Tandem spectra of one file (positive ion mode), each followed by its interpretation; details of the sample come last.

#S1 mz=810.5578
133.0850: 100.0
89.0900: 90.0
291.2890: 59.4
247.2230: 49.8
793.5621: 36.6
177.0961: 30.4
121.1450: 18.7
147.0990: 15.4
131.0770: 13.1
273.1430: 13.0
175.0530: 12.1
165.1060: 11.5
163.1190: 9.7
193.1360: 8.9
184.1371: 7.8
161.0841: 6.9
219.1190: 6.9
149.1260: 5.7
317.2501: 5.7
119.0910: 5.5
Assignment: Composition C41H80NO14+; not identified further. This scan alone may not settle the call. RT = 2.2 min

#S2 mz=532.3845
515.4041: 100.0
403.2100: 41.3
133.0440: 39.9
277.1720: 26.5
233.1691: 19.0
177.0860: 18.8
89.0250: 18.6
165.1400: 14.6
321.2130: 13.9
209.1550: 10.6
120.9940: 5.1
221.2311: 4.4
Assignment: Composition C28H54NO8+; not identified further. This scan alone may not settle the call. Much of the strong signal is not assigned to this ion. RT = 2.2 min

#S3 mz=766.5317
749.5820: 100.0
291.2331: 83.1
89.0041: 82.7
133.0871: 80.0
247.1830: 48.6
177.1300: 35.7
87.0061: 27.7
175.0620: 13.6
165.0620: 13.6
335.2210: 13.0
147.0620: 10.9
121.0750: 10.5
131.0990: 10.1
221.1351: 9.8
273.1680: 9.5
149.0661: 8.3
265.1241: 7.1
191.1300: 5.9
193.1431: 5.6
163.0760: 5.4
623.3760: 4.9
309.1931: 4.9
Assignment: Composition C39H76NO13+; not identified further. This scan alone may not settle the call. RT = 2.2 min

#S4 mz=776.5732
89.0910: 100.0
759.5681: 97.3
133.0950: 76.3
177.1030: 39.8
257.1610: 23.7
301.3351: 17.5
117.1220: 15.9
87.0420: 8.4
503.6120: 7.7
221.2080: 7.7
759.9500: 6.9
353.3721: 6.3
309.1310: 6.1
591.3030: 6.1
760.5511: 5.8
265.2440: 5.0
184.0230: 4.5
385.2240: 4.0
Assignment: Tentative composition C38H82NO14+. This scan alone may not settle the call. RT = 2.3 min

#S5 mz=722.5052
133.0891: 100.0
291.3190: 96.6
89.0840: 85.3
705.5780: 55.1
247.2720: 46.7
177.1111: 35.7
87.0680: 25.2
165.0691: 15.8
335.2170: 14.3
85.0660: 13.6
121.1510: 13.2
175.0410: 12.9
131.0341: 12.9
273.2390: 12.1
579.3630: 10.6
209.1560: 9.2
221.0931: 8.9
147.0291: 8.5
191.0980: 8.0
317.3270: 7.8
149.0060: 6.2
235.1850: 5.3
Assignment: Composition C37H72NO12+; not identified further. Class: Phenol ethers. This scan alone may not settle the call. (p = 0.96). RT = 2.2 min.
Annotated peaks: 131.0341 C5H7O4+ | 147.0291 C5H7O5+ | 165.0691 C13H9+ | 177.1111 C8H17O4+

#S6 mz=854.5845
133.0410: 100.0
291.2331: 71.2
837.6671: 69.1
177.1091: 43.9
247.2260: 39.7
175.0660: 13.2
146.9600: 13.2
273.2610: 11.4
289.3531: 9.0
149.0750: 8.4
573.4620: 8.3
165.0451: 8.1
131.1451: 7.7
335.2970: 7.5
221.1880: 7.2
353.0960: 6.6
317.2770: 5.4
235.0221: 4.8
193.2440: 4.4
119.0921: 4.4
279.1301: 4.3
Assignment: Tentative composition C43H84NO15+. This scan alone may not settle the call. RT = 2.2 min

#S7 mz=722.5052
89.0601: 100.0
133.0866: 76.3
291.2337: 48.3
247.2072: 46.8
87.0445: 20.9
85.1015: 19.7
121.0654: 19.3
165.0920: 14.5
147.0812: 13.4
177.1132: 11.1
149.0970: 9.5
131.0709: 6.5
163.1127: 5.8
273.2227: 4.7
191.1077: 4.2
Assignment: [M+NH4]+ of C37H68O12; a weak lead is CCCCCCCCCc1ccc(OCCOCCOCCOCCOCCOCCOCCOCCOCCOCCOCCO)cc1 or something close to it. Class: Phenol ethers. This scan alone may not settle the call. (p = 0.52). RT = 2.3 min.
Annotated peaks: 85.1015 C6H13+ | 87.0445 C4H7O2+ | 89.0601 C4H9O2+ | 121.0654 C8H9O+ | 131.0709 C6H11O3+ | 133.0866 C6H13O3+
Candidates for C37H68O12 [M+NH4]+, with the chance of each: CCCCCCCCCc1ccc(OCCOCCOCCOCCOCCOCCOCCOCCOCCOCCOCCO)cc1 (0.31) | CCCCCCC(C)(C)c1ccc(OCCOCCOCCOCCOCCOCCOCCOCCOCCOCCOCCO)cc1 (0.08) | CCC(C)CCC(CC)c1ccc(OCCOCCOCCOCCOCCOCCOCCOCCOCCOCCOCCO)cc1 (0.03) | other (0.58)

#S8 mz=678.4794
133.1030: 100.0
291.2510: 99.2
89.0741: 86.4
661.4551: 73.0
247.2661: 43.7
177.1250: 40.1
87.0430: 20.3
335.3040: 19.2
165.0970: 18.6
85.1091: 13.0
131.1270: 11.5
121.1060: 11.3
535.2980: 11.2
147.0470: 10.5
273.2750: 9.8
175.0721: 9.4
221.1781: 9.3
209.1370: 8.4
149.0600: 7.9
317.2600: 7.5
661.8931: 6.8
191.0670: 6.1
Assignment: Composition C35H68NO11+; not identified further. This scan alone may not settle the call. RT = 2.2 min

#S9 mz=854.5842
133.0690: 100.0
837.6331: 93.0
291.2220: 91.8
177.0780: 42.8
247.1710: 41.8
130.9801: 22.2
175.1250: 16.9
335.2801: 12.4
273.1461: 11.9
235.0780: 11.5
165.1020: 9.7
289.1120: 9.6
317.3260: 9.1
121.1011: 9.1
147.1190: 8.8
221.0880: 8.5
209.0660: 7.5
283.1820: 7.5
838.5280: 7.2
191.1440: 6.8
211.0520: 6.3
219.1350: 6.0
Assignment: Tentative composition C43H84NO15+. This scan alone may not settle the call. RT = 2.1 min

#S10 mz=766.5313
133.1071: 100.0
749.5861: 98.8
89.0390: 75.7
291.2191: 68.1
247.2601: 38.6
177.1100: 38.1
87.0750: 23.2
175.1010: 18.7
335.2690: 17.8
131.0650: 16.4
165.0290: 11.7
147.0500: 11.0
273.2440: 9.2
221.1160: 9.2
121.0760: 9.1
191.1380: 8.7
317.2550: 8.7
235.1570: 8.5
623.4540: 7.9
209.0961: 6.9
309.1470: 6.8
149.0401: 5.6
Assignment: Composition C39H76NO13+; not identified further. This scan alone may not settle the call. RT = 2.2 min

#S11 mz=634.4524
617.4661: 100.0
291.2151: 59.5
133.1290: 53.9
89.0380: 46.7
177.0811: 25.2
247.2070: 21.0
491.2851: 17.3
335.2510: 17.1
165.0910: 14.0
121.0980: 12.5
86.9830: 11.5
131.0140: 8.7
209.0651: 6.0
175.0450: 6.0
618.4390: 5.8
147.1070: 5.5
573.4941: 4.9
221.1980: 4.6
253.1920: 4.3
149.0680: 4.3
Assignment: Composition C33H64NO10+; not identified further. This scan alone may not settle the call. RT = 2.1 min

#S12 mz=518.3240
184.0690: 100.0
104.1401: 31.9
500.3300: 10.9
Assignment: Tentative composition C26H49NO7P+. RT = 2.1 min

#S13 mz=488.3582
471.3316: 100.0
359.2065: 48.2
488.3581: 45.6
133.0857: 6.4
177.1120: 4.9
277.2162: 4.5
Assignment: Likely CC(C)(C)CC(C)(C)c1ccc(OCCOCCOCCOCCOCCOCCO)cc1 (C26H46O7, [M+NH4]+). (p = 0.78). RT = 2.1 min.
Annotated peaks: 359.2065 C18H31O7+ (*c1ccc(OCCOCCOCCOCCOCCOCCO)cc1) | 471.3316 C26H47O7+ loss of NH3 | 488.3581 C26H50NO7+ precursor
Candidates for C26H46O7 [M+NH4]+, with the chance of each: CC(C)(C)CC(C)(C)c1ccc(OCCOCCOCCOCCOCCOCCO)cc1 (0.78) | other (0.22)

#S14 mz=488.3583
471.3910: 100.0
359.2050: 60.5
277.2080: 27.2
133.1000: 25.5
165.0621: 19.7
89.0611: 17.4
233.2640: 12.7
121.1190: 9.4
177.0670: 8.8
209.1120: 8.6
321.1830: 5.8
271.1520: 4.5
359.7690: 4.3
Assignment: Composition C26H50NO7+; not identified further. This scan alone may not settle the call. RT = 2.3 min

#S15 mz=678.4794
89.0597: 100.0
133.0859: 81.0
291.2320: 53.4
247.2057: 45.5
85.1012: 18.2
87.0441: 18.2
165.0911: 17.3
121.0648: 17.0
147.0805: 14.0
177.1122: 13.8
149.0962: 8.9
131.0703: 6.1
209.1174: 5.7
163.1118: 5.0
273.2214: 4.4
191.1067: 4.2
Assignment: [M+NH4]+ of C35H64O11; a weak lead is CCCCCCCCCc1ccc(OCCOCCOCCOCCOCCOCCOCCOCCOCCOCCO)cc1 or something close to it. Class: Phenol ethers. (p = 0.52). RT = 2.2 min.
Annotated peaks: 85.1012 C6H13+ | 87.0441 C4H7O2+ | 89.0597 C4H9O2+ | 121.0648 C8H9O+ | 131.0703 C6H11O3+ | 133.0859 C6H13O3+ | 147.0805 C10H11O+ | 149.0962 C10H13O+ | 163.1118 C11H15O+ | 165.0911 C10H13O2+ | 177.1122 C8H17O4+ | 191.1067 C12H15O2+ | 209.1174 C12H17O3+ | 247.2057 C17H27O+ | 273.2214 C19H29O+ | 291.2320 C19H31O2+
Candidates for C35H64O11 [M+NH4]+, with the chance of each: CCCCCCCCCc1ccc(OCCOCCOCCOCCOCCOCCOCCOCCOCCOCCO)cc1 (0.18) | CCCCCCC(C)(C)c1ccc(OCCOCCOCCOCCOCCOCCOCCOCCOCCOCCO)cc1 (0.14) | CC(C)CC(C)CC(C)c1ccc(OCCOCCOCCOCCOCCOCCOCCOCCOCCOCCO)cc1 (0.06) | other (0.62)

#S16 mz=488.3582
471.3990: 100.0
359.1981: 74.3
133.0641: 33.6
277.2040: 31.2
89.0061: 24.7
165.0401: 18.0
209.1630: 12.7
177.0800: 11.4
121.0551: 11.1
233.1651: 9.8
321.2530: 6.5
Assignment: Composition C26H50NO7+; not identified further. This scan alone may not settle the call. Much of the strong signal is not assigned to this ion. RT = 2.1 min

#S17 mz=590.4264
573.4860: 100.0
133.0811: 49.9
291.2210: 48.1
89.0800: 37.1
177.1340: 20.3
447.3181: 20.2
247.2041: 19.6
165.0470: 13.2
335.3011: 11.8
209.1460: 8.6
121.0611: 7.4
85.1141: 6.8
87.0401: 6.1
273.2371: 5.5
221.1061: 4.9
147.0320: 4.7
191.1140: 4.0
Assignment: Composition C31H60NO9+; not identified further. This scan alone may not settle the call. RT = 2.3 min

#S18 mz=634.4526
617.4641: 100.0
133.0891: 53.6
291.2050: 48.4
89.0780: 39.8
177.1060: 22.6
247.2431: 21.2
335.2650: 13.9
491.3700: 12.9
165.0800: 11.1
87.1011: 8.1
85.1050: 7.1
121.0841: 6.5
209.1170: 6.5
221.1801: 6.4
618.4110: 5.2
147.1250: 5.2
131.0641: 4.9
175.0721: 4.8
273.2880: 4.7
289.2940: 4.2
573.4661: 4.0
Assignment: Tentative composition C33H64NO10+. RT = 2.3 min

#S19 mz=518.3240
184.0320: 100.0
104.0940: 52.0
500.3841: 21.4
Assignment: Composition C26H49NO7P+; not identified further. This scan alone may not settle the call. RT = 2.2 min

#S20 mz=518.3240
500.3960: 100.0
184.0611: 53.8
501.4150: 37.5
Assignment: Tentative composition C26H49NO7P+. This scan alone may not settle the call. Much of the strong signal is not assigned to this ion. RT = 2.1 min

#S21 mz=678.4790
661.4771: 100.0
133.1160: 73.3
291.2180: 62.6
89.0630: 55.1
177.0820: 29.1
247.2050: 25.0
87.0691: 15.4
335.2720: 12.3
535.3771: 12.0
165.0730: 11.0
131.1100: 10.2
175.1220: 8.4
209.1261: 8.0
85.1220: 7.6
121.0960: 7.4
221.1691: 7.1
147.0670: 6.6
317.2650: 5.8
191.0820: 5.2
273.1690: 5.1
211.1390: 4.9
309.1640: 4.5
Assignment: Composition C35H68NO11+; not identified further. This scan alone may not settle the call. RT = 2.2 min

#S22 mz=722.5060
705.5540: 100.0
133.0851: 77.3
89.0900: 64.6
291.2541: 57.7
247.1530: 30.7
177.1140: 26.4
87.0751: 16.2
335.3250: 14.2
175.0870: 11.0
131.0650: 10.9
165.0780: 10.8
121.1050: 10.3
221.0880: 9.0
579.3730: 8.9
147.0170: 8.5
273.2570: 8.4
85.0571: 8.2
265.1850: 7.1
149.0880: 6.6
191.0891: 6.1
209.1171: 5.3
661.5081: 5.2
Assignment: Tentative composition C37H72NO12+. This scan alone may not settle the call. RT = 2.2 min

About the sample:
Organism or sample type: Komagataella phaffii
Acquired on: Orbitrap ID-X
Method: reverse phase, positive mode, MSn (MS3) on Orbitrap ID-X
Material: yeast cells
Dataset: Komagataella phaffii lipids RP IDX
Keywords: yeast, RP, lipids
